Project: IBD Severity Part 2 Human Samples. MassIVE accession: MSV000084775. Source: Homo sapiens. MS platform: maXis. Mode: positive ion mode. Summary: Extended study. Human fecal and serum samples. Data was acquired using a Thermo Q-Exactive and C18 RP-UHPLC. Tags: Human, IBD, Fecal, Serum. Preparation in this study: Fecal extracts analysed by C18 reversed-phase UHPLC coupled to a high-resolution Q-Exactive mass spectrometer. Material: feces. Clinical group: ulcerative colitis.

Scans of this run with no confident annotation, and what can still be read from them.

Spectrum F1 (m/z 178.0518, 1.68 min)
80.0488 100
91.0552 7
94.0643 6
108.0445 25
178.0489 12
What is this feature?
Best ion formula, uncertain: C9H8NO3+. A better scan would help confirm this.
Peaks:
80.0488 C5H6N+ (loss of C4H2O3)
91.0552 C7H7+ (loss of C2HNO3)
94.0643 C6H8N+ (loss of C3O3)
108.0445 C6H6NO+ (loss of C3H2O2)
178.0489 C9H8NO3+ precursor
Possible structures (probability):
N-Acetyl Mesalazine, CC(=O)Nc1ccc(O)c(C(=O)O)c1 as [M+H-H2O]+: 0.30
4-(furan-2-ylmethylidene)-2-methyl-1,3-oxazol-5-one, CC1=NC(=Cc2ccco2)C(=O)O1 as [M+H]+: 0.13
none of these: 0.57

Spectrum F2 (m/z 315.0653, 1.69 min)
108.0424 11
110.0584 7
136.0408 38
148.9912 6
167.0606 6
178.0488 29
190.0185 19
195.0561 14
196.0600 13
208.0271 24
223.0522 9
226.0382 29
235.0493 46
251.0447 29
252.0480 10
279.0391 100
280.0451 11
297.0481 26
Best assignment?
Reads as metal adduct ion.

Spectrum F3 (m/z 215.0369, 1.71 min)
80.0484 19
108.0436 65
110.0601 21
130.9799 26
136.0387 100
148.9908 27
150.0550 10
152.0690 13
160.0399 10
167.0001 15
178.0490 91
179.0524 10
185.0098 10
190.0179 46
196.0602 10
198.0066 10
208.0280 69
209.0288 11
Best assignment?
Probably not a sample metabolite as such: calcium adduct ion, CaC8H14NOCl+.

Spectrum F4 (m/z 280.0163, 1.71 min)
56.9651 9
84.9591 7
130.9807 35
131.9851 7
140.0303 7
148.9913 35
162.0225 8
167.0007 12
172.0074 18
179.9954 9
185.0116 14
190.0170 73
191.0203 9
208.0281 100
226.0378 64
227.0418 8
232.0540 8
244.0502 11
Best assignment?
Reads as metal adduct ion.

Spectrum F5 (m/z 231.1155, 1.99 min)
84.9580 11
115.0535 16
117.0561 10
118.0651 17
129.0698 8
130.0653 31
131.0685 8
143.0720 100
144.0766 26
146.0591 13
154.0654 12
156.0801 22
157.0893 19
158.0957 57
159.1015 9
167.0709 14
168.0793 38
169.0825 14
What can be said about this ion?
[M+H]+ of C13H14N2O2, probably Tetrahydroharman-3-carboxylic acid, CC1NC(C(=O)O)Cc2c1[nH]c1ccccc21.
Peaks:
115.0535 C9H7+
118.0651 C8H8N+
129.0698 C10H9+
130.0653 C9H8N+ indolylmethyl (quinolinium)
146.0591 C9H8NO+ (loss of C4H7NO)
154.0654 C11H8N+ (loss of C2H7NO2)
156.0801 C11H10N+ (loss of C2H5NO2)
158.0957 C11H12N+ (loss of C2H3NO2)
168.0793 C12H10N+ (loss of CH5NO2)
Possible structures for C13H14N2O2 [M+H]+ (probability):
Tetrahydroharman-3-carboxylic acid, CC1NC(C(=O)O)Cc2c1[nH]c1ccccc21: 0.84
none of these: 0.16

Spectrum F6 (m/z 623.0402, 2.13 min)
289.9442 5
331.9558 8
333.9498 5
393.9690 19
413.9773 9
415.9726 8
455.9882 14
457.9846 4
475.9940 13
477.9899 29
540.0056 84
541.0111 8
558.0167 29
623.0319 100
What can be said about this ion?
Reads as inorganic or metal-containing ion. A better scan would help confirm this.

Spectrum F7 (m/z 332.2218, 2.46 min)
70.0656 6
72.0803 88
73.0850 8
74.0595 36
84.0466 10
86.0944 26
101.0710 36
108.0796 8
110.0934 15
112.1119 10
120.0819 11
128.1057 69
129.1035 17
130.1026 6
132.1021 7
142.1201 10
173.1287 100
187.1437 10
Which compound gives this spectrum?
Likely formula C15H29N3O5 ([M+H]+, ion C15H30N3O5+). A better scan would help confirm this.
Peaks:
70.0656 C4H8N+
72.0803 C4H10N+
74.0595 C3H8NO+
86.0944 C5H12N+
101.0710 C4H9N2O+
108.0796 C7H10N+
112.1119 C7H14N+
120.0819 C8H10N+
128.1057 C7H14NO+
129.1035 C6H13N2O+
132.1021 C6H14NO2+
142.1201 C8H16NO+
173.1287 C8H17N2O2+
187.1437 C9H19N2O2+
Possible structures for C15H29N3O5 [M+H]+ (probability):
Thr-Val-Ile, CCC(C)C(NC(=O)C(NC(=O)C(N)C(C)O)C(C)C)C(=O)O: 0.13
Thr-Val-Leu, CC(C)CC(NC(=O)C(NC(=O)C(N)C(C)O)C(C)C)C(=O)O: 0.12
none of these: 0.75

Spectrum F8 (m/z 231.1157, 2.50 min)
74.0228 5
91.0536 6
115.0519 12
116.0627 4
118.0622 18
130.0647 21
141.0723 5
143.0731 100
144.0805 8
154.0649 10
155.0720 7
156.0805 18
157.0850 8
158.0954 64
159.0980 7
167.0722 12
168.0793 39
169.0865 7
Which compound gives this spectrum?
Best ion formula, uncertain: C13H15N2O2+. A better scan would help confirm this.
Peaks:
74.0228 C2H4NO2+
91.0536 C7H7+
115.0519 C9H7+
130.0647 C9H8N+
144.0805 C10H10N+ (loss of C3H5NO2)
154.0649 C11H8N+ (loss of C2H7NO2)
156.0805 C11H10N+ (loss of C2H5NO2)
158.0954 C11H12N+ (loss of C2H3NO2)
168.0793 C12H10N+ (loss of CH5NO2)
Possible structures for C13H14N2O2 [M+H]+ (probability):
Tetrahydroharman-3-carboxylic acid, CC1NC(C(=O)O)Cc2c1[nH]c1ccccc21: 0.39
none of these: 0.61

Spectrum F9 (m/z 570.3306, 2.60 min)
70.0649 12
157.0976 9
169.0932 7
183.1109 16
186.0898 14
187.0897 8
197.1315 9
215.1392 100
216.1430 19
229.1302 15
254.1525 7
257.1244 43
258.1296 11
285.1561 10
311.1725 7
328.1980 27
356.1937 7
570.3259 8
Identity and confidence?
Likely formula C25H43N7O8 ([M+H]+, ion C25H44N7O8+).
Peaks:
70.0649 C4H8N+
157.0976 C7H13N2O2+
183.1109 C9H15N2O2+
186.0898 C12H12NO+
197.1315 C15H17+
215.1392 C10H19N2O3+
254.1525 C17H20NO+
356.1937 C15H26N5O5+
570.3259 C25H44N7O8+ precursor

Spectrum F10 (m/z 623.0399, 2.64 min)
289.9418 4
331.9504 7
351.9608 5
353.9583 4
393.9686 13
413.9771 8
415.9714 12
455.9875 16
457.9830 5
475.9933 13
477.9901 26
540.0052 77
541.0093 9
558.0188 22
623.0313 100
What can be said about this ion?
Reads as inorganic or metal-containing ion. A better scan would help confirm this.

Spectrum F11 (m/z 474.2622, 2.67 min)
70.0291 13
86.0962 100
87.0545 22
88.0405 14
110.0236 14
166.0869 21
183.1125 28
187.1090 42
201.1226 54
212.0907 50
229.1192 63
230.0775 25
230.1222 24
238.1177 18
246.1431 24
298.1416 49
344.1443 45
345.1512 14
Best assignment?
Ion formula C20H36N5O8+; adduct and structure open. A better scan would help confirm this.
Peaks:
70.0291 C3H4NO+
86.0962 C5H12N+
87.0545 C3H7N2O+
88.0405 C3H6NO2+
110.0236 C5H4NO2+
166.0869 C9H12NO2+
183.1125 C9H15N2O2+
201.1226 C9H17N2O3+
238.1177 C11H16N3O3+
246.1431 C10H20N3O4+

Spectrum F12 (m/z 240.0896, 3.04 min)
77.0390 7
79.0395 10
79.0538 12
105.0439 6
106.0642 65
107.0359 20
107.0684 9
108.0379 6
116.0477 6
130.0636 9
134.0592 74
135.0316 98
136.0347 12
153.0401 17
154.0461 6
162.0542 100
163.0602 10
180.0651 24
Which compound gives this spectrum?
Likely formula C11H13NO5 ([M+H]+, ion C11H14NO5+). A better scan would help confirm this.
Peaks:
77.0390 C6H5+
79.0395 C2H7O3+
79.0538 C6H7+
106.0642 C7H8N+
116.0477 C8H6N+
130.0636 C9H8N+
134.0592 C8H8NO+
162.0542 C9H8NO2+ (loss of C2H6O3)
180.0651 C9H10NO3+ (loss of C2H4O2)

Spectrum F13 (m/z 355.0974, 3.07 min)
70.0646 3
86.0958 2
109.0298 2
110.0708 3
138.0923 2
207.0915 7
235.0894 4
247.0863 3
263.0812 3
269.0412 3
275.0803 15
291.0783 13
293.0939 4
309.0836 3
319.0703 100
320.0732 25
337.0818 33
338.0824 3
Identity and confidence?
Best ion formula, uncertain: C18H15N2O6+.
Peaks:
207.0915 C14H11N2+
275.0803 C17H11N2O2+ (loss of CH4O4)
291.0783 C17H11N2O3+ (loss of CH2O2 + H2O)
319.0703 C18H11N2O4+ (loss of 2 H2O)
337.0818 C18H13N2O5+ (loss of H2O)

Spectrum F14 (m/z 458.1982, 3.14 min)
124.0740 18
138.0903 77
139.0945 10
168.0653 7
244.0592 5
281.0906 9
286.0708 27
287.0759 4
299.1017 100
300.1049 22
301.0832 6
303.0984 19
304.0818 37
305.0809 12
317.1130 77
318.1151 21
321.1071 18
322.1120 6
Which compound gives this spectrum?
Best ion formula, uncertain: C23H28N3O7+.
Peaks:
124.0740 C7H10NO+
138.0903 C8H12NO+
168.0653 C8H10NO3+
244.0592 C13H10NO4+
281.0906 C16H13N2O3+
286.0708 C15H12NO5+
304.0818 C15H14NO6+

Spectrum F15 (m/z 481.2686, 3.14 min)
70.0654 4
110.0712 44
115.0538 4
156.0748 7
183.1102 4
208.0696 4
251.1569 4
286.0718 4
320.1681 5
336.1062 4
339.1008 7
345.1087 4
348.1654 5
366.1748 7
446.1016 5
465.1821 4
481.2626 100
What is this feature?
[M+Na]+ of C20H42O11, probably decaethylene glycol, OCCOCCOCCOCCOCCOCCOCCOCCOCCOCCO. Another ion of the same compound would help confirm this.
Peaks:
115.0538 C9H7+
481.2626 C20H42NaO11+ precursor

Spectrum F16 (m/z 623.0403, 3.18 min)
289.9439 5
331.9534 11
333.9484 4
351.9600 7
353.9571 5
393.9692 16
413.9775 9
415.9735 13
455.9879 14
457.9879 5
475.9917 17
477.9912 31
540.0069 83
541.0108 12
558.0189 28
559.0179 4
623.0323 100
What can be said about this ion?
Reads as inorganic or metal-containing ion. A better scan would help confirm this.

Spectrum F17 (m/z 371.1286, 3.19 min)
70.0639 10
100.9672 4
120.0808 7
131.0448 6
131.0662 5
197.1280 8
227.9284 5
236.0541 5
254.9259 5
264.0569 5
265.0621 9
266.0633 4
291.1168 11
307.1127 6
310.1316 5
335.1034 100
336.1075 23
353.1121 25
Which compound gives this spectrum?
Best ion formula, uncertain: C19H19N2O6+. A better scan would help confirm this.
Peaks:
70.0639 C4H8N+
120.0808 C8H10N+
131.0448 C4H7N2O3+
236.0541 C11H10NO5+
265.0621 C15H9N2O3+
335.1034 C19H15N2O4+ (loss of 2 H2O)
353.1121 C19H17N2O5+ (loss of H2O)

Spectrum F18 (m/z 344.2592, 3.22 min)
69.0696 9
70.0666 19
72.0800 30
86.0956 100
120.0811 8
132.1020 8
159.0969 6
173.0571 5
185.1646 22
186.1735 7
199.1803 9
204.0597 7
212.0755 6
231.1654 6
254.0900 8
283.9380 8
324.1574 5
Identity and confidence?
Likely formula C17H33N3O4 ([M+H]+, ion C17H34N3O4+). A better scan would help confirm this.
Peaks:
69.0696 C5H9+
70.0666 C4H8N+
72.0800 C4H10N+
86.0956 C5H12N+
120.0811 C8H10N+
132.1020 C6H14NO2+
185.1646 C10H21N2O+
199.1803 C11H23N2O+
Possible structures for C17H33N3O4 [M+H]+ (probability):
Ile-Ile-Val, CCC(C)C(N)C(=O)NC(C(=O)NC(C(=O)O)C(C)C)C(C)CC: 0.06
Leu-Ile-Val, CCC(C)C(NC(=O)C(N)CC(C)C)C(=O)NC(C(=O)O)C(C)C: 0.05
Ile-Leu-Val, CCC(C)C(N)C(=O)NC(CC(C)C)C(=O)NC(C(=O)O)C(C)C: 0.04
Leu-Leu-Val, CC(C)CC(N)C(=O)NC(CC(C)C)C(=O)NC(C(=O)O)C(C)C: 0.03
none of these: 0.82

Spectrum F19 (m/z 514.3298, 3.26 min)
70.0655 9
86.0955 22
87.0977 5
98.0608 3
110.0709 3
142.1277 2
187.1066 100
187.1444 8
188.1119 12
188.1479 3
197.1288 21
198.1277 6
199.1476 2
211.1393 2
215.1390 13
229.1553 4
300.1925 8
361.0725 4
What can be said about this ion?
Best ion formula, uncertain: C24H44N5O7+.
Peaks:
70.0655 C4H8N+
86.0955 C5H12N+
187.1066 C8H15N2O3+
187.1444 C9H19N2O2+
197.1288 C10H17N2O2+
198.1277 C14H16N+
215.1390 C10H19N2O3+
300.1925 C14H26N3O4+

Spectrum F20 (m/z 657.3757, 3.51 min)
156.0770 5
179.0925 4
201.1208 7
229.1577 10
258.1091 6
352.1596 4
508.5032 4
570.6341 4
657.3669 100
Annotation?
[M+Na]+ of C28H58O15; best candidate, uncertain: HO-PEG14-OH, OCCOCCOCCOCCOCCOCCOCCOCCOCCOCCOCCOCCOCCOCCO. Another ion of the same compound would help confirm this.
Peaks:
179.0925 C7H15O5+
657.3669 C28H58NaO15+ precursor

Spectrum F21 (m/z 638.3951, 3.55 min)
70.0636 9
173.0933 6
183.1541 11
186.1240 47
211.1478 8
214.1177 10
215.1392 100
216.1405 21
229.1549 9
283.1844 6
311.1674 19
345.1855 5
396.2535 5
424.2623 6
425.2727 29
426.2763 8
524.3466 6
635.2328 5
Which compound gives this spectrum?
Likely formula C30H51N7O8 ([M+H]+, ion C30H52N7O8+).
Peaks:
70.0636 C4H8N+
214.1177 C9H16N3O3+
215.1392 C10H19N2O3+

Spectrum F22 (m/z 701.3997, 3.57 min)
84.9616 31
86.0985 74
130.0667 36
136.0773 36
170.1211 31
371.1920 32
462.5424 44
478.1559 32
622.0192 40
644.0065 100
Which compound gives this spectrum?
Best ion formula, uncertain: C30H62NaO16+. Another ion of the same compound would help confirm this.

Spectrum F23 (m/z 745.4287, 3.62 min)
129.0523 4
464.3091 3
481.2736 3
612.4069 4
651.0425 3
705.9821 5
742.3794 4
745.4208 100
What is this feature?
Best ion formula, uncertain: C32H66NaO17+. Another ion of the same compound would help confirm this.

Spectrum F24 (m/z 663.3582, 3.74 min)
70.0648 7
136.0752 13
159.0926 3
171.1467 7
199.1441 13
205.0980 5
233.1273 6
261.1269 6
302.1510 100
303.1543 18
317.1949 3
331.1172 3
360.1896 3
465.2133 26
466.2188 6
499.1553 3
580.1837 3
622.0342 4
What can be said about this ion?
Likely Tynorphin, CC(C)C(N)C(=O)NC(C(=O)NC(Cc1ccc(O)cc1)C(=O)N1CCCC1C(=O)NC(Cc1c[nH]c2ccccc12)C(=O)O)C(C)C or a close isomer (C35H46N6O7, [M+H]+).
Peaks:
70.0648 C4H8N+
136.0752 C8H10NO+
199.1441 C10H19N2O2+
233.1273 C13H17N2O2+
465.2133 C25H29N4O5+
Possible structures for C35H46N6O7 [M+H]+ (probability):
Tynorphin, CC(C)C(N)C(=O)NC(C(=O)NC(Cc1ccc(O)cc1)C(=O)N1CCCC1C(=O)NC(Cc1c[nH]c2ccccc12)C(=O)O)C(C)C: 0.75
none of these: 0.25

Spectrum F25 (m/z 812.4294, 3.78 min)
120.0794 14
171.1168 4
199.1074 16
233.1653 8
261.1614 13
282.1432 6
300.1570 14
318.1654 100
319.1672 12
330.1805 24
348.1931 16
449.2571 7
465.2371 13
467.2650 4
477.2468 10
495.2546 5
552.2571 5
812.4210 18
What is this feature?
Best ion formula, uncertain: C40H58N7O11+.
Peaks:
120.0794 C8H10N+
171.1168 C13H15+
199.1074 C9H15N2O3+
233.1653 C14H21N2O+
812.4210 C40H58N7O11+ precursor
Possible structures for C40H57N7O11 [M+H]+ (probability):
CC(C)CC(NC(=O)C(N)Cc1ccccc1)C(=O)NC(CO)C(=O)NC(Cc1ccccc1)C(=O)N1CCCC1C(=O)NC(C(=O)NC(C(=O)O)C(C)O)C(C)O (in silico): 0.13
none of these: 0.87
